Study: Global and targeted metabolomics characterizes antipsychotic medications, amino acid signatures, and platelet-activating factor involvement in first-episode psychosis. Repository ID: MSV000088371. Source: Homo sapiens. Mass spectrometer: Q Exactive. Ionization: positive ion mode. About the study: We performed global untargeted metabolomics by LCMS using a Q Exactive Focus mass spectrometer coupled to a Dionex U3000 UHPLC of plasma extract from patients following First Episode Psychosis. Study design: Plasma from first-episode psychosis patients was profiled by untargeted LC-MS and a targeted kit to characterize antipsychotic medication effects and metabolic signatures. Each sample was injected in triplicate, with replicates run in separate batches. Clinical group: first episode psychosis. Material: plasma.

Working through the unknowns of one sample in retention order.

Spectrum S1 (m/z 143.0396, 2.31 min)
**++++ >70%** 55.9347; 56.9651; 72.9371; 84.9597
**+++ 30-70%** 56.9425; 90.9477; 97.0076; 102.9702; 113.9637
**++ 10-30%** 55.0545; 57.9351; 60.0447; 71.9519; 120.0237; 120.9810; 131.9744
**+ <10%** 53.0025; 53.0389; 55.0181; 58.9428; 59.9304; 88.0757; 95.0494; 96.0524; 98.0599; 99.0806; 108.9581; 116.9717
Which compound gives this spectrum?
By mass alone: 95.0494 C6H7O+. No formula scored well. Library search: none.

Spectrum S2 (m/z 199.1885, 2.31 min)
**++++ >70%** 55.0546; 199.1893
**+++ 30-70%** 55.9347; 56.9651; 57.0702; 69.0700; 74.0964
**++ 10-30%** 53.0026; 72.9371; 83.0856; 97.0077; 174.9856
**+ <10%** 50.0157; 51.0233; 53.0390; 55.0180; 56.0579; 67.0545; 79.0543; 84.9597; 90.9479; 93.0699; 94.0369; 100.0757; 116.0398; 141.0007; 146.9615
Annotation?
By mass alone: 74.0964 C4H12N+. No formula scored well. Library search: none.

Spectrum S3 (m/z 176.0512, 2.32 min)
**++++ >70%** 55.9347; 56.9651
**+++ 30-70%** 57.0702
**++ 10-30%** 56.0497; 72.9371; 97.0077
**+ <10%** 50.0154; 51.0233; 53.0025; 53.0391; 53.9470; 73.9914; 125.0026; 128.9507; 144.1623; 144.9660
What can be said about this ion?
By mass alone: 51.0233 C4H3+. No formula scored well. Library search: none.

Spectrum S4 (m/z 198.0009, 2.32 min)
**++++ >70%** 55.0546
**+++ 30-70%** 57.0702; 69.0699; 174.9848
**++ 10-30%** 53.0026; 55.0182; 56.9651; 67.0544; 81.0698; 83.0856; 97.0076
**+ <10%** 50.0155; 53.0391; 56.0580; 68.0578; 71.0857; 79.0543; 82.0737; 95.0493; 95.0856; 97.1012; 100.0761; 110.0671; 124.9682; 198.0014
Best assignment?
No formula scored well. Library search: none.

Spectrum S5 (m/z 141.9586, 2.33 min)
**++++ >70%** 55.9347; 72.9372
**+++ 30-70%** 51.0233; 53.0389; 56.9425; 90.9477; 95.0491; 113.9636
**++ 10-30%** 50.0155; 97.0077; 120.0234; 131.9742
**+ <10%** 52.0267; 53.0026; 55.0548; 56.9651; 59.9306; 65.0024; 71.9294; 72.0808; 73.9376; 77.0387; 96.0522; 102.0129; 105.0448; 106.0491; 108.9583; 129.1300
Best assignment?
Likely iron adduct ion: FeC3H4NO2+. Estimated probability 0.97.

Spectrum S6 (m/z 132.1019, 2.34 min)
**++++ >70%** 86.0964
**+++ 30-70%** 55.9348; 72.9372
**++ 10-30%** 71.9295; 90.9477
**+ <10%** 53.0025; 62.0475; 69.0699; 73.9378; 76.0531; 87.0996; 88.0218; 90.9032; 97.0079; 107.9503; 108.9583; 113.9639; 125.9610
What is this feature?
[M+H]+ of C6H13NO2; a weak lead is Isoleucine, CCC(C)C(N)C(=O)O or something close to it. Much of the strong signal is not assigned to this ion.

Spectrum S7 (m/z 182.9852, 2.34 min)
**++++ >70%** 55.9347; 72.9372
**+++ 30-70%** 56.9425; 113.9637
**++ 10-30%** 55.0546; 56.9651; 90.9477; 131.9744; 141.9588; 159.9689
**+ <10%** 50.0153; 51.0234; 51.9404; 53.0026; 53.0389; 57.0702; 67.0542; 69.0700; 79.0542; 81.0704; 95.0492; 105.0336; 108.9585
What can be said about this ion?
Likely inorganic or metal-containing ion. Estimated probability 0.80.

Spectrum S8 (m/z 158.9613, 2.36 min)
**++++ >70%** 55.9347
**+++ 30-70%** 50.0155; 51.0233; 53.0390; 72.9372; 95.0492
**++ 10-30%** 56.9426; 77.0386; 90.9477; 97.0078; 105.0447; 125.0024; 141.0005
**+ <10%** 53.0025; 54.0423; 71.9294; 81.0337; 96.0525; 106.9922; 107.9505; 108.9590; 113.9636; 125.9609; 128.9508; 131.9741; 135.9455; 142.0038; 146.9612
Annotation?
Likely iron adduct ion: FeC3H5NO3+. Estimated probability 0.97.

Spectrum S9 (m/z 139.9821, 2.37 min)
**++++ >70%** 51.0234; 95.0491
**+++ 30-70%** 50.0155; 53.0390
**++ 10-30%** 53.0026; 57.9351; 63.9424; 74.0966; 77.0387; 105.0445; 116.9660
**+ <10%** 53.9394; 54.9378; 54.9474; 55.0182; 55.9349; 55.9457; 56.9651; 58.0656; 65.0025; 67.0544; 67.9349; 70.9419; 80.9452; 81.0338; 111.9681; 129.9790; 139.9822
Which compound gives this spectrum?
No formula scored well. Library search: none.

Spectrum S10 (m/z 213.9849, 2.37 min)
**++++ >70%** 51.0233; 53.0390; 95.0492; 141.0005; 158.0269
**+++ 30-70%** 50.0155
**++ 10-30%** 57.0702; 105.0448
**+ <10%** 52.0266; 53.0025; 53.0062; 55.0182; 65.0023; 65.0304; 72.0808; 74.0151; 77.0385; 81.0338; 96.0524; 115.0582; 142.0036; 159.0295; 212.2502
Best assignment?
No formula scored well. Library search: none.

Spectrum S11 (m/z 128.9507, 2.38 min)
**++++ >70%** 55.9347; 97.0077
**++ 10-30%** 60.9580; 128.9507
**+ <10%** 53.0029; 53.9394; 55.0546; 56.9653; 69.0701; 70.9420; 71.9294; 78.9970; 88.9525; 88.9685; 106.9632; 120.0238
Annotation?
Likely iron adduct ion: FeC2H3NO2+. Estimated probability 0.97.

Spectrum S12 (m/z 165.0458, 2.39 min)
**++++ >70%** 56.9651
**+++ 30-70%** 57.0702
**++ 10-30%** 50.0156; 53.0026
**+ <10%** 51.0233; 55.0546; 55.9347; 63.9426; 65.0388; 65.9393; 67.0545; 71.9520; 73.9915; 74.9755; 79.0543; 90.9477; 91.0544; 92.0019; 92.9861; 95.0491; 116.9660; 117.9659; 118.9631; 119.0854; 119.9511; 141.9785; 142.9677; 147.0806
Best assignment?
By mass alone: 51.0233 C4H3+. No formula scored well. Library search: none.

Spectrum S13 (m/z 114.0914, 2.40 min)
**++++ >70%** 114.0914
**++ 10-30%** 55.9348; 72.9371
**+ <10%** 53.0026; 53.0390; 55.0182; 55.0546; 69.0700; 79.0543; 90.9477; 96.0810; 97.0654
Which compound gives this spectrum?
Ion formula C6H12NO+; adduct and structure open.

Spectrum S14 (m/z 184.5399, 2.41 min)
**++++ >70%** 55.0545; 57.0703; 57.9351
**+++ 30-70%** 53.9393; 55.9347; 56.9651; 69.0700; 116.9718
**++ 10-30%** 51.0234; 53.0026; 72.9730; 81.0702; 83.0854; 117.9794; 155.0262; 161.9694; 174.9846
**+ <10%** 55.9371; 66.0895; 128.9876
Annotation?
No formula scored well. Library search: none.

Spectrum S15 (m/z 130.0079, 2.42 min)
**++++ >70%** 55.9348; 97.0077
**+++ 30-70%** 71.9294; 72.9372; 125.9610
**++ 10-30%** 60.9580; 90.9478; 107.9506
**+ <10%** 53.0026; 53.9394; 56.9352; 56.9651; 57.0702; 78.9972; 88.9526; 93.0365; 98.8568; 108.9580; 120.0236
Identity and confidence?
Likely inorganic or metal-containing ion. Estimated probability 0.80.

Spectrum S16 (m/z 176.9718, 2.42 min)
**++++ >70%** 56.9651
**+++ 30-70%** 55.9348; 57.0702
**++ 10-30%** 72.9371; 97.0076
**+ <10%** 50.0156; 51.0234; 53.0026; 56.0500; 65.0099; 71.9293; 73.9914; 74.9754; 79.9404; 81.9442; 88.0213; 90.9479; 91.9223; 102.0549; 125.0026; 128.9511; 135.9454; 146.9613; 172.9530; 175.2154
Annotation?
Likely inorganic or metal-containing ion. Estimated probability 0.80.

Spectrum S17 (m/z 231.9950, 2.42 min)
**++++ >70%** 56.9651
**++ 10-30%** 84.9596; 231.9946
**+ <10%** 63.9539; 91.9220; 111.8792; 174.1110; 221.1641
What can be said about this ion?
Likely inorganic or metal-containing ion. This scan alone may not settle the call. Estimated probability 0.78.

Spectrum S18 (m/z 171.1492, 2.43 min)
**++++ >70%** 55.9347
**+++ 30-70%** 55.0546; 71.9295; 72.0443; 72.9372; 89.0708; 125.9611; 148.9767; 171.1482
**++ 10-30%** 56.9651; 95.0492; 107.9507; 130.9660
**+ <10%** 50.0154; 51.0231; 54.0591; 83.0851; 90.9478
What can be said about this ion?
Ion formula C9H19N2O+; adduct and structure open. This scan alone may not settle the call. Much of the strong signal is not assigned to this ion.

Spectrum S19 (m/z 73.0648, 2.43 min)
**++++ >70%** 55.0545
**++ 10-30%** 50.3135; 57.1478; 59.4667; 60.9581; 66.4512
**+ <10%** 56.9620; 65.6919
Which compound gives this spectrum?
Ion formula C4H9O+; adduct and structure open. Estimated probability 1.00.
Chance of each structure for C4H8O [M+H]+: 0.14 2-methylpropanal, CC(C)C=O; 0.08 Butanone, CCC(C)=O; 0.04 Butanal, CCCC=O; 0.74 something else
Peak formulas, by exact mass: 55.0545: C4H7+ (loss of H2O)
